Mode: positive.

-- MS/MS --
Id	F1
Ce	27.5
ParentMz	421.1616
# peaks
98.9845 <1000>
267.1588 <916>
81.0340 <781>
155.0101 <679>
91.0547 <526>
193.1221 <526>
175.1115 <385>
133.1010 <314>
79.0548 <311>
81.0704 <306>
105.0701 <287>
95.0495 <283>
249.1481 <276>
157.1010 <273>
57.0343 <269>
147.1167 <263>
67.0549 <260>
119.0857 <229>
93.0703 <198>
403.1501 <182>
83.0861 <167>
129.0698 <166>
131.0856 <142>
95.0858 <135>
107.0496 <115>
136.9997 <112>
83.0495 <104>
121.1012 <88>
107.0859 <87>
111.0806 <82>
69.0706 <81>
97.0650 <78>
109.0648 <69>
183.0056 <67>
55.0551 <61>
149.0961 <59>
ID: Ranked ion formulas (unconfirmed): C18H30O9P+ (88% of fragment height); C23H26NaO6+ (88% of fragment height). The first would be C18H29O9P as [M+H]+. Assuming C18H30O9P+: assigned ions: 267.1588 C15H23O4+, 249.1481 C15H21O3+, 193.1221 C12H17O2+, 183.0056 C4H8O6P+, 175.1115 C12H15O+, 157.1010 C12H13+, 155.0101 C3H8O5P+, 149.0961 C10H13O+, 147.1167 C11H15+, 136.9997 C3H6O4P+, 133.1010 C10H13+, 131.0856 C10H11+, 129.0698 C10H9+, 121.1012 C9H13+, 119.0857 C9H11+, 111.0806 C7H11O+, 109.0648 C7H9O+, 107.0859 C8H11+, 107.0496 C7H7O+, 105.0701 C8H9+, 98.9845 H4O4P+, 97.0650 C6H9O+, 95.0858 C7H11+, 95.0495 C6H7O+, 93.0703 C7H9+, 91.0547 C7H7+, 83.0861 C6H11+, 83.0495 C5H7O+, 81.0704 C6H9+, 81.0340 C5H5O+, 79.0548 C6H7+, 69.0706 C5H9+, 67.0549 C5H7+, 57.0343 C3H5O+, 55.0551 C4H7+.

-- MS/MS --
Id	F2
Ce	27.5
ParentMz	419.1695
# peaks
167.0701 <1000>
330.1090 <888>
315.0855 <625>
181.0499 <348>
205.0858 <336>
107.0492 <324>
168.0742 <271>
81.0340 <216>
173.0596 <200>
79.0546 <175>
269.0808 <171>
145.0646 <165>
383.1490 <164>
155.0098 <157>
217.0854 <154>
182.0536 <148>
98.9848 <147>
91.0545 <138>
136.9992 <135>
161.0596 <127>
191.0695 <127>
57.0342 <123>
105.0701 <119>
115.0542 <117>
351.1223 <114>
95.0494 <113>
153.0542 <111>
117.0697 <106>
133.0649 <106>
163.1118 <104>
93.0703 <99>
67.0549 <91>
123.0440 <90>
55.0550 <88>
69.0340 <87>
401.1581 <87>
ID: Likely syringaresinol, COc1cc(C2OCC3C(c4cc(OC)c(O)c(OC)c4)OCC23)cc(OC)c1O or a close isomer (C22H26O8, [M+H]+). (p = 0.75).
Candidates for C22H26O8 [M+H]+, with the chance of each: 47% syringaresinol, COc1cc(C2OCC3C(c4cc(OC)c(O)c(OC)c4)OCC23)cc(OC)c1O | 53% something else
Peak assignments: 383.1490: C22H23O6+ loss of 2 H2O | 351.1223: C21H19O5+ loss of CH8O3 | 330.1090: C18H18O6+• | 315.0855: C17H15O6+ loss of C5H12O2 | 269.0808: C16H13O4+ loss of C6H14O4 | 217.0854: C13H13O3+ | 205.0858: C12H13O3+ | 191.0695: C11H11O3+ | 181.0499: C9H9O4+ | 173.0596: C11H9O2+ | 167.0701: C9H11O3+ | 163.1118: C11H15O+ | 161.0596: C10H9O2+ | 153.0542: C8H9O3+ | 145.0646: C10H9O+ | 133.0649: C9H9O+ | 123.0440: C7H7O2+ | 117.0697: C9H9+ | 115.0542: C9H7+ | 107.0492: C7H7O+ | 105.0701: C8H9+ | 95.0494: C6H7O+ | 93.0703: C7H9+ | 91.0545: C7H7+ | 81.0340: C5H5O+ | 79.0546: C6H7+ | 69.0340: C4H5O+ | 67.0549: C5H7+ | 57.0342: C3H5O+ | 55.0550: C4H7+

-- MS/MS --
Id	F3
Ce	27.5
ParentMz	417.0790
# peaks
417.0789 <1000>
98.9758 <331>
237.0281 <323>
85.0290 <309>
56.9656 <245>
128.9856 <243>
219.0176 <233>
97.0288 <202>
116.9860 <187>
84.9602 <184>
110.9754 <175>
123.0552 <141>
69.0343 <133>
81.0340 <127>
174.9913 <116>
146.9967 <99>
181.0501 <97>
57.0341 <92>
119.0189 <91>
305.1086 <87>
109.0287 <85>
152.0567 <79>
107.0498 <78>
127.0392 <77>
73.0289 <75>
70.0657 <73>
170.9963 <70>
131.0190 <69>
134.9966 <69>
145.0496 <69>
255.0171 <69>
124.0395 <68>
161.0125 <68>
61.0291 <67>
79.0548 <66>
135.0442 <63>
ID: Small ions: 145.0496 C6H9O4+, 127.0392 C6H7O3+, 124.0395 C6H6NO2+, 123.0552 C6H7N2O+, 109.0287 C6H5O2+, 97.0288 C5H5O2+, 85.0290 C4H5O2+, 81.0340 C5H5O+, 79.0548 C6H7+, 73.0289 C3H5O2+, 70.0657 C4H8N+. Possible markers: 70.0657 (proline immonium).

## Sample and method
Organism listed for the study: Catalpa ovata
MS platform: Q Exactive
Project: Reference metabolome of Catalpa ovata, several tissues, redundant spectra removed
